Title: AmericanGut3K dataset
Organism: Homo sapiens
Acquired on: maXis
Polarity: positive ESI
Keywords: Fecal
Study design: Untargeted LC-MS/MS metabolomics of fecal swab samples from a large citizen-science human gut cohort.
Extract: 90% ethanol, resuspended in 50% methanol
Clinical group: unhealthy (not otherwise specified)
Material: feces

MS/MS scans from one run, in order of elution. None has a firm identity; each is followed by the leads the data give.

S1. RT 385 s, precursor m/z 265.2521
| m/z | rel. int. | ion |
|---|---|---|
| 265.251 | 100 | C18H33O+ (precursor) |
| 247.241 | 33 | C18H31+ loss of H2O |
| 97.101 | 20 | C7H13+ |
| 83.085 | 12 | C6H11+ |
| 111.080 | 9 | C7H11O+ |
| 109.100 | 9 |  |
| 135.114 | 8 |  |
| 179.177 | 8 |  |
| 149.132 | 7 | C11H17+ |
| 111.117 | 7 | C8H15+ |
| 121.098 | 6 |  |
| 122.066 | 5 |  |
| 165.168 | 5 |  |
| 139.142 | 5 |  |
| 130.029 | 5 |  |
| 223.204 | 4 | C15H27O+ loss of C3H6 |
| 177.170 | 4 |  |
| 81.074 | 3 |  |
| 95.085 | 3 | C7H11+ |
| 163.144 | 3 |  |
| 166.164 | 3 |  |
| 85.057 | 3 |  |
| 123.114 | 3 |  |
| 163.124 | 3 |  |
| 157.159 | 2 | C10H21O+ |
| 248.250 | 2 |  |
Interpretation: Ion C18H33O+, likely [M+H-H2O]+ of C18H34O2; structure open.

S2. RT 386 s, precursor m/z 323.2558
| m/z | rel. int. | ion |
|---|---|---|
| 323.255 | 100 | C18H36NaO3+ (precursor) |
| 283.263 | 16 | C18H35O2+ loss of HNaO |
| 265.254 | 12 |  |
| 247.241 | 5 | C18H31+ loss of H5NaO3 |
| 135.117 | 2 | C10H15+ |
| 153.127 | 2 | C10H17O+ |
| 81.069 | 2 | C6H9+ |
| 97.100 | 2 | C7H13+ |
| 143.104 | 2 |  |
| 111.080 | 2 | C7H11O+ |
| 177.163 | 2 | C13H21+ |
| 83.085 | 2 | C6H11+ |
| 125.093 | 2 | C6H14NaO+ |
| 284.266 | 2 |  |
| 85.101 | 2 | C6H13+ |
| 111.117 | 1 | C8H15+ |
| 129.092 | 1 |  |
| 163.148 | 1 | C12H19+ |
| 115.075 | 1 | C6H11O2+ |
| 171.137 | 1 | C10H19O2+ |
| 167.145 | 1 |  |
| 149.134 | 1 |  |
| 109.100 | 1 | C8H13+ |
| 181.162 | 1 |  |
| 139.110 | 1 |  |
| 199.170 | 1 |  |
| 321.235 | 1 |  |
| 209.189 | 1 | C14H25O+ |
Interpretation: Ion formula probably C18H36NaO3+.

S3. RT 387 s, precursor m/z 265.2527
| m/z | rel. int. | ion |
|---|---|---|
| 265.252 | 100 | C18H33O+ (precursor) |
| 247.242 | 33 | C18H31+ loss of H2O |
| 83.085 | 14 | C6H11+ |
| 135.116 | 14 | C10H15+ |
| 121.102 | 14 | C9H13+ |
| 97.100 | 12 | C7H13+ |
| 95.085 | 8 | C7H11+ |
| 109.101 | 8 | C8H13+ |
| 248.245 | 7 |  |
| 93.070 | 7 | C7H9+ |
| 81.069 | 6 | C6H9+ |
| 149.131 | 5 |  |
| 191.178 | 5 | C14H23+ loss of C4H10O |
| 107.087 | 5 |  |
| 136.119 | 4 |  |
| 111.117 | 4 | C8H15+ |
| 163.148 | 3 | C12H19+ |
| 165.164 | 3 | C12H21+ |
| 123.118 | 3 |  |
| 139.111 | 3 | C9H15O+ |
| 151.151 | 3 |  |
| 125.094 | 2 |  |
| 111.081 | 2 | C7H11O+ |
| 99.079 | 2 |  |
| 97.063 | 2 |  |
| 79.052 | 2 |  |
| 125.132 | 2 | C9H17+ |
| 137.132 | 2 | C10H17+ |
Interpretation: The ion is C18H33O+. Likely class: Fatty Acyls.

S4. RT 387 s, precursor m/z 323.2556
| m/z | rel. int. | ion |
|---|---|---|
| 323.256 | 100 | C18H36NaO3+ (precursor) |
| 283.263 | 17 | C18H35O2+ loss of HNaO |
| 265.251 | 12 | C18H33O+ loss of H3NaO2 |
| 247.242 | 5 |  |
| 149.133 | 3 |  |
| 135.116 | 3 | C10H15+ |
| 81.071 | 2 |  |
| 153.127 | 2 | C10H17O+ |
| 185.153 | 2 | C11H21O2+ |
| 97.100 | 2 | C7H13+ |
| 83.084 | 2 | C6H11+ |
| 284.266 | 2 |  |
| 85.100 | 2 | C6H13+ |
| 97.065 | 2 | C6H9O+ |
| 121.100 | 2 | C9H13+ |
| 163.147 | 2 | C12H19+ |
| 139.114 | 1 |  |
| 195.174 | 1 | C13H23O+ |
| 177.166 | 1 |  |
| 125.095 | 1 | C8H13O+ |
| 181.158 | 1 | C12H21O+ |
| 113.133 | 1 |  |
| 209.188 | 1 | C12H26NaO+ |
| 107.085 | 1 | C8H11+ |
| 213.187 | 1 |  |
| 248.250 | 1 |  |
| 111.082 | 1 |  |
| 191.180 | 1 |  |
Interpretation: Ion formula probably C18H36NaO3+.

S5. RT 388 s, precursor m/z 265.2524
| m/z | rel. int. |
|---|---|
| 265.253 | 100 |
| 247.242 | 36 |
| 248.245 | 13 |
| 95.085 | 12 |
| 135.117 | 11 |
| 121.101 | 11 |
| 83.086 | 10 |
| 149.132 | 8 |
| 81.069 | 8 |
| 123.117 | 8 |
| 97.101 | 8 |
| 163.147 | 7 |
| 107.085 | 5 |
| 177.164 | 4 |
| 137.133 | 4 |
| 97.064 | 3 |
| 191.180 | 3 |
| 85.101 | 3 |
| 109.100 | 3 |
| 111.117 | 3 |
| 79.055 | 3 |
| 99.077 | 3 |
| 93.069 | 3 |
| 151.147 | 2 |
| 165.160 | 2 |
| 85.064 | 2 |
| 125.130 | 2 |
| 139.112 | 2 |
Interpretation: The ion is C18H33O+.

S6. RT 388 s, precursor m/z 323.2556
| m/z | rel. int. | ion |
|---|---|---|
| 323.256 | 100 | C18H36NaO3+ (precursor) |
| 283.263 | 15 | C18H35O2+ loss of HNaO |
| 265.252 | 9 | C18H33O+ loss of H3NaO2 |
| 247.240 | 4 | C18H31+ loss of H5NaO3 |
| 163.149 | 3 |  |
| 83.085 | 2 | C6H11+ |
| 135.114 | 2 |  |
| 177.162 | 2 | C13H21+ |
| 199.168 | 2 | C12H23O2+ |
| 121.100 | 2 | C9H13+ |
| 97.099 | 1 |  |
| 153.127 | 1 | C10H17O+ |
| 139.111 | 1 | C9H15O+ |
| 167.140 | 1 | C9H20NaO+ |
| 95.086 | 1 |  |
| 195.176 | 1 |  |
| 284.268 | 1 |  |
| 181.158 | 1 | C12H21O+ |
| 149.131 | 1 | C11H17+ |
| 125.095 | 1 | C8H13O+ |
| 157.122 | 1 | C9H17O2+ |
| 85.100 | 1 | C6H13+ |
| 191.180 | 1 |  |
| 171.137 | 1 | C10H19O2+ |
| 213.184 | 1 | C13H25O2+ |
| 151.148 | 1 | C11H19+ |
| 143.104 | 1 |  |
| 209.191 | 1 |  |
Interpretation: Ion formula probably C18H36NaO3+.

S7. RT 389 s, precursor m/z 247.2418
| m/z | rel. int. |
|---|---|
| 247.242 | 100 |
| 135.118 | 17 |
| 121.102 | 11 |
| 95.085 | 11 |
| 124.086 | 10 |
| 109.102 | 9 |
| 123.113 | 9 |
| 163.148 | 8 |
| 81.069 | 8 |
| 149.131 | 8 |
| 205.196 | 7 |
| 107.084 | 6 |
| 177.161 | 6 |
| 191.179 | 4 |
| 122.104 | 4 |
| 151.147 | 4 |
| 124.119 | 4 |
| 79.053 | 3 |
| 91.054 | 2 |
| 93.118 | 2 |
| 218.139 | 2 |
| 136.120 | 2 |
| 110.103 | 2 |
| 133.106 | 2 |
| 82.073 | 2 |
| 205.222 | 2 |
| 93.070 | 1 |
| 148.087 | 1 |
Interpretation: The ion is C18H31+. A better scan would help confirm this.

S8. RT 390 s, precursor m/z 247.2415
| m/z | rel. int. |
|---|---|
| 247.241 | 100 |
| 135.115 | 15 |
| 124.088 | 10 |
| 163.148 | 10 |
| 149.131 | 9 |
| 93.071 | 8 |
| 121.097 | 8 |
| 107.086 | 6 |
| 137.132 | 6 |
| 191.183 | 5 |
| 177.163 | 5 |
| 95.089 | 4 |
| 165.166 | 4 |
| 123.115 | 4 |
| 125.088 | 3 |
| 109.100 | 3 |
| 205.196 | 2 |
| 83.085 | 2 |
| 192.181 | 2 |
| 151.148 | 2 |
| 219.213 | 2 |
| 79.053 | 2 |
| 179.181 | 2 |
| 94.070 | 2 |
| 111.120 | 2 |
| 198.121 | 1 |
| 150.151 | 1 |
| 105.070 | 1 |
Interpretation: The ion is C18H31+.
